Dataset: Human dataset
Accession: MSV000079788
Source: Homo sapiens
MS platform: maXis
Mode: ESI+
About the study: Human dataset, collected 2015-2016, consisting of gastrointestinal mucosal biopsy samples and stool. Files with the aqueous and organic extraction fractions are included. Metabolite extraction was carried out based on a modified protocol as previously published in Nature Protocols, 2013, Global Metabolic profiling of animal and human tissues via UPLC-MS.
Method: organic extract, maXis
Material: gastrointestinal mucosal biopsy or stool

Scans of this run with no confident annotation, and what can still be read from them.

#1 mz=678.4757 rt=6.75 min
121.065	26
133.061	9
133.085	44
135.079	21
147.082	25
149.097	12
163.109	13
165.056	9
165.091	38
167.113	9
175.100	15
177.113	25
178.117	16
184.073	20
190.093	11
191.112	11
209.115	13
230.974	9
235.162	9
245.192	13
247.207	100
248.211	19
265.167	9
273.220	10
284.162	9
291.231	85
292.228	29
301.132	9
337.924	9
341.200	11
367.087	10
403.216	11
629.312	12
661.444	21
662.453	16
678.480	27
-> Likely formula C35H64O11 ([M+NH4]+, ion C35H68NO11+). Confidence 0.71.
Assigned peaks: 121.065 C8H9O+; 133.085 C6H13O3+; 135.079 C9H11O+; 149.097 C10H13O+; 165.091 C10H13O2+; 177.113 C8H17O4+; 209.115 C12H17O3+; 273.220 C19H29O+; 284.162 C18H22NO2+; 291.231 C19H31O2+; 403.216 C16H35O11+; 661.444 C35H65O11+ (NH3 lost); 678.480 C35H68NO11+ precursor
Structure candidates for C35H64O11 [M+NH4]+, most likely first: CCCCCCCCCc1ccc(OCCOCCOCCOCCOCCOCCOCCOCCOCCOCCO)cc1 (0.43); CCCCCCCCCc1ccccc1OCCOCCOCCOCCOCCOCCOCCOCCOCCOCCO (0.05); none of these (0.52)

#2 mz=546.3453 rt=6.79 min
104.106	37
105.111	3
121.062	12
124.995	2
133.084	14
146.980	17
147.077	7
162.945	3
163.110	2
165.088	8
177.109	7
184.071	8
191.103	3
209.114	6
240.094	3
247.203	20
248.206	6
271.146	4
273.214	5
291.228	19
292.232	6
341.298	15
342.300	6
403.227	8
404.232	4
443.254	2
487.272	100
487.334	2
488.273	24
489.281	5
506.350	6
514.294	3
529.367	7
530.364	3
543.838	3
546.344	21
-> Neutral losses: C3H9N to 487.272. Low-mass fragments fit 104.106 C5H14NO+. Commonly read as 104.106 (choline), though other structures fit.

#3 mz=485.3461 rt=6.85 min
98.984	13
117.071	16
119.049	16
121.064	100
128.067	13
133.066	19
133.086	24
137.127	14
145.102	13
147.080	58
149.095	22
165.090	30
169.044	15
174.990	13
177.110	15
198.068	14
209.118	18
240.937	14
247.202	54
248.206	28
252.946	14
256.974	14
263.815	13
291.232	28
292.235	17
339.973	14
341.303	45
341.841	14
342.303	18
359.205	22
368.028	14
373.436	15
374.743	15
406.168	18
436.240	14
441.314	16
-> Tentative composition C27H49O7+. Confidence 0.63.
Assigned peaks: 117.071 C9H9+; 119.049 C8H7O+; 121.064 C8H9O+; 147.080 C10H11O+; 149.095 C10H13O+; 165.090 C10H13O2+; 209.118 C12H17O3+; 247.202 C17H27O+; 291.232 C19H31O2+; 341.303 C21H41O3+; 359.205 C18H31O7+
Structure candidates for C27H48O7 [M+H]+, most likely first: CCCCCCCCCc1ccc(OCCOCCOCCOCCOCCOCCO)cc1 (0.35); CCC(C)CCC(CC)c1ccc(OCCOCCOCCOCCOCCOCCO)cc1 (0.03); none of these (0.62)

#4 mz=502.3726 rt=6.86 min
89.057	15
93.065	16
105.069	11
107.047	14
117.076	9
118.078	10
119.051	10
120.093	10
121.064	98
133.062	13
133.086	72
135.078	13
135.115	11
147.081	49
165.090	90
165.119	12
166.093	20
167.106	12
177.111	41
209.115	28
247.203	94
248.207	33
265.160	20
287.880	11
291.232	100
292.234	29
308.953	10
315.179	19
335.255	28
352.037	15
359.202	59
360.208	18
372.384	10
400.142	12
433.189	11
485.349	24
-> The ion is C27H52NO7+. Class: Benzene and substituted derivatives. Confidence 1.00.
Assigned peaks: 105.069 C8H9+; 121.064 C8H9O+; 135.078 C9H11O+; 135.115 C10H15+; 147.081 C10H11O+; 165.090 C10H13O2+; 167.106 C10H15O2+; 209.115 C12H17O3+; 247.203 C17H27O+; 265.160 C19H21O+; 315.179 C16H27O6+; 359.202 C18H31O7+; 372.384 C23H50NO2+

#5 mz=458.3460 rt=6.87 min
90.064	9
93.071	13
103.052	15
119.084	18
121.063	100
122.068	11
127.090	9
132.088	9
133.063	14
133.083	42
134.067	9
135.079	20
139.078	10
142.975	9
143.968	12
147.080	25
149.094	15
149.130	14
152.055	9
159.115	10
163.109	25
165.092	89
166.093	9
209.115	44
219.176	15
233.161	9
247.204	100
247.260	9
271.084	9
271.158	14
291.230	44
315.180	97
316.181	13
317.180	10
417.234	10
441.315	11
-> Tentative composition C25H48NO6+. A better scan would help confirm this. Confidence 0.72.
Assigned peaks: 119.084 C9H11+; 121.063 C8H9O+; 135.079 C9H11O+; 147.080 C10H11O+; 152.055 C4H10NO5+; 159.115 C12H15+; 165.092 C10H13O2+; 209.115 C12H17O3+; 247.204 C17H27O+; 315.180 C16H27O6+
Structure candidates for C25H44O6 [M+NH4]+, most likely first: CCCCCCCCCc1ccc(OCCOCCOCCOCCOCCO)cc1 (0.25); CC(C)CCCCCCc1ccc(OCCOCCOCCOCCOCCO)cc1 (0.03); none of these (0.72)

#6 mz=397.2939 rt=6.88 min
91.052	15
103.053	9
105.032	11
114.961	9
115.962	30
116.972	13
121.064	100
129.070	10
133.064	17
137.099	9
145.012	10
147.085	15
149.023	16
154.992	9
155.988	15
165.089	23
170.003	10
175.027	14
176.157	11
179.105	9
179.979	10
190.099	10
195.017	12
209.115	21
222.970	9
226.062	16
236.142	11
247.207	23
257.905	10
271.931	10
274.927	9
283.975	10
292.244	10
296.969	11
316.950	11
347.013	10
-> Tentative composition C23H41O5+.

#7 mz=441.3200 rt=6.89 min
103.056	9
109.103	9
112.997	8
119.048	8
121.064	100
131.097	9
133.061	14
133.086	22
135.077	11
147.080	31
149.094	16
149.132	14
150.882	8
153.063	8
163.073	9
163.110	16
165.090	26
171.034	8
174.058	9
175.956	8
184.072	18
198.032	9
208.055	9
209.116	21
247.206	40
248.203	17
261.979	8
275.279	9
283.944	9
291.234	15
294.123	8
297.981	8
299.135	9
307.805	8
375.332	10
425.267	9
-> Tentative composition C25H45O6+. Confidence 0.57.
Assigned peaks: 119.048 C8H7O+; 121.064 C8H9O+; 147.080 C10H11O+; 149.094 C10H13O+; 149.132 C11H17+; 163.110 C11H15O+; 165.090 C10H13O2+; 209.116 C12H17O3+; 247.206 C17H27O+
Structure candidates for C25H44O6 [M+H]+, most likely first: CCCCCCCCCc1ccc(OCCOCCOCCOCCOCCO)cc1 (0.39); CCCCCCCCCc1ccccc1OCCOCCOCCOCCOCCO (0.03); CCC(C)CCC(CC)c1ccc(OCCOCCOCCOCCOCCO)cc1 (0.03); none of these (0.55)

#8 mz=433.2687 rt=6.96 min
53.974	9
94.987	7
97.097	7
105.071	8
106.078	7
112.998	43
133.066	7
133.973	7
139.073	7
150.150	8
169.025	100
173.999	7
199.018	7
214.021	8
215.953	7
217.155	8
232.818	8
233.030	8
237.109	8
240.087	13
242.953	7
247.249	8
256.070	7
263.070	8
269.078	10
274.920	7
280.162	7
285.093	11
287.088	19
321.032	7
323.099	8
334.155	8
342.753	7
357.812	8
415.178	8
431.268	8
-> Tentative composition C22H42O6P+. A better scan would help confirm this. Confidence 0.78.
Assigned peaks: 112.998 CH6O4P+; 169.025 C4H10O5P+
Structure candidates for C22H41O6P [M+H]+, most likely first: CCCCCCCCC=CCCCCCCCC(=O)OCC1COP(=O)(OC)O1 (0.11); none of these (0.89)

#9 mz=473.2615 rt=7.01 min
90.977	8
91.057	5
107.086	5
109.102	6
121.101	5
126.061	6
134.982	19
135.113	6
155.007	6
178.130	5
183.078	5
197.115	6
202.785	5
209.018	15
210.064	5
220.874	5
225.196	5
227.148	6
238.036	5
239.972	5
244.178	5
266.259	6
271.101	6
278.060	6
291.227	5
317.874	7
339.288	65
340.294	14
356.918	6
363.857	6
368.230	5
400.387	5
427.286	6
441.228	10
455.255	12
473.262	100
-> Likely formula C22H43O7P ([M+Na]+, ion C22H43NaO7P+). Confidence 0.74.
Assigned peaks: 107.086 C8H11+; 121.101 C9H13+; 134.982 CH5NaO4P+; 209.018 C4H11NaO6P+; 291.227 C17H32NaO2+; 455.255 C22H41NaO6P+ (H2O lost); 473.262 C22H43NaO7P+ precursor
Structure candidates for C22H43O7P [M+Na]+, most likely first: CCCCCCCCC=CCCCCCCCC(=O)OCC(O)COP(=O)(O)OC (0.39); CCCCCCCCC=CCCCCCCCC(=O)OC(CO)COP(=O)(O)OC (0.07); none of these (0.54)

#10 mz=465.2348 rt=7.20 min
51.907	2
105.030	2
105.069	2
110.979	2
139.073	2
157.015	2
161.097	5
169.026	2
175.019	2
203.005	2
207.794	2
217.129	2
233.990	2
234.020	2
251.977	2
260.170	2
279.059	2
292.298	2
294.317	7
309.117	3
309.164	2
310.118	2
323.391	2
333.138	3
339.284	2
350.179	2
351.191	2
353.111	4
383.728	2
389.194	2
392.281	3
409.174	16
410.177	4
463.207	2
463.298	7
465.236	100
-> Tentative composition C25H34N2NaO5+. Another ion of the same compound would help confirm this. Confidence 0.71.
Assigned peaks: 105.030 C5H6NaO+; 105.069 C8H9+; 139.073 C6H12NaO2+; 161.097 C11H13O+; 203.005 C7H4N2NaO4+; 217.129 C11H18N2NaO+; 309.117 C16H18N2NaO3+; 333.138 C15H22N2NaO5+; 353.111 C17H18N2NaO5+; 409.174 C21H26N2NaO5+ (C4H8 lost); 465.236 C25H34N2NaO5+ precursor

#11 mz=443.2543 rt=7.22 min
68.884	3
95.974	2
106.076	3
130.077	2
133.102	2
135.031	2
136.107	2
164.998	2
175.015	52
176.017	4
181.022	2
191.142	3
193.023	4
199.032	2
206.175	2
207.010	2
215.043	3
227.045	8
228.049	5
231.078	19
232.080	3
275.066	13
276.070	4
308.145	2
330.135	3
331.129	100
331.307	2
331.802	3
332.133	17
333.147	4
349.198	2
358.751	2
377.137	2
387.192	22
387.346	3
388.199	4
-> Tentative composition C25H35N2O5+. A better scan would help confirm this. Confidence 0.87.
Assigned peaks: 227.045 C12H7N2O3+; 231.078 C17H11O+; 275.066 C13H11N2O5+; 331.129 C17H19N2O5+; 333.147 C22H21O3+; 387.192 C21H27N2O5+ (C4H8 lost)

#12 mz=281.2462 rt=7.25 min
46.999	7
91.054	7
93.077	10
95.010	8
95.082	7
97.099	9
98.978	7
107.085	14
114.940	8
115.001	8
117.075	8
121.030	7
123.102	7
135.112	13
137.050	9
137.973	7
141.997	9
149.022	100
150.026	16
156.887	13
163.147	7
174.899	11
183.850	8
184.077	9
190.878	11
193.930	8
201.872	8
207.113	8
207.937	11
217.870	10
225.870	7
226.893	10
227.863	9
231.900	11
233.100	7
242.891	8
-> Tentative composition C18H33O2+. A better scan would help confirm this. Some main peaks are unassigned, so the spectrum may be mixed.

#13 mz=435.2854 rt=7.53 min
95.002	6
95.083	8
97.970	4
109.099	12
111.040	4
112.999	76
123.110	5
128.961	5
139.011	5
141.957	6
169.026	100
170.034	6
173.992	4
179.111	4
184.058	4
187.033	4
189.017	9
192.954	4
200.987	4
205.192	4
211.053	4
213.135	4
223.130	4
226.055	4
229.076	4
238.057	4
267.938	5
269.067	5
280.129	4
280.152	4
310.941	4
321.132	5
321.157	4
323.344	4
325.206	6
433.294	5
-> Tentative composition C22H44O6P+. A better scan would help confirm this. Confidence 0.69.
Assigned peaks: 109.099 C8H13+; 112.999 CH6O4P+; 169.026 C4H10O5P+; 223.130 C13H19O3+

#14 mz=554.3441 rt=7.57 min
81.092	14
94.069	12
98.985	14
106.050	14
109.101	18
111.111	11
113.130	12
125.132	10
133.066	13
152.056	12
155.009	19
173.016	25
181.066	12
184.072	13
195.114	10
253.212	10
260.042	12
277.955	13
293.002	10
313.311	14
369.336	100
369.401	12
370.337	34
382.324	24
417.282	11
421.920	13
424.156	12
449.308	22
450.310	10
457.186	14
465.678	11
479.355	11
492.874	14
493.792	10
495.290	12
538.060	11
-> Probably LPS 20:0, C26H52NO9P, as [M+H]+. Confidence 0.79.
Assigned peaks: 98.985 H4O4P+; 106.050 C3H8NO3+; 109.101 C8H13+; 125.132 C9H17+; 155.009 C3H8O5P+; 184.072 C5H15NO4P+; 195.114 C8H20O3P+; 369.336 C23H45O3+

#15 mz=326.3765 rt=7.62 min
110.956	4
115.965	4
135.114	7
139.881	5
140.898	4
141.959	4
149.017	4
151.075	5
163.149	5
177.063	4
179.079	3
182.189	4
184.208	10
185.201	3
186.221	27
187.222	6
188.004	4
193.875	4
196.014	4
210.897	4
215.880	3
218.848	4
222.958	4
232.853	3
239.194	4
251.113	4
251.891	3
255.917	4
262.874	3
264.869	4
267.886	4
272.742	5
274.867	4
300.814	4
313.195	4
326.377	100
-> Tentatively Didecyl-dimethylammonium, CCCCCCCCCC[N+](C)(C)CCCCCCCCCC or a related isomer (C22H48N, [M]+).

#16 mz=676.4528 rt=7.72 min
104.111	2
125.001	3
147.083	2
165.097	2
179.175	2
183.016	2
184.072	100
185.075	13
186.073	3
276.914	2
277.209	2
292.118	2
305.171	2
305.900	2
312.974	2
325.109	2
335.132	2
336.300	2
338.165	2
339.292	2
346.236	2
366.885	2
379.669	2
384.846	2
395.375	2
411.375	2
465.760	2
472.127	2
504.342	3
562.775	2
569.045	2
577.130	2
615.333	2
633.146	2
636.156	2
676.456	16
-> Likely formula C35H66NO9P ([M+H]+, ion C35H67NO9P+). Class: Glycerophospholipids. Confidence 0.79.
Assigned peaks: 184.072 C5H15NO4P+; 676.456 C35H67NO9P+ precursor
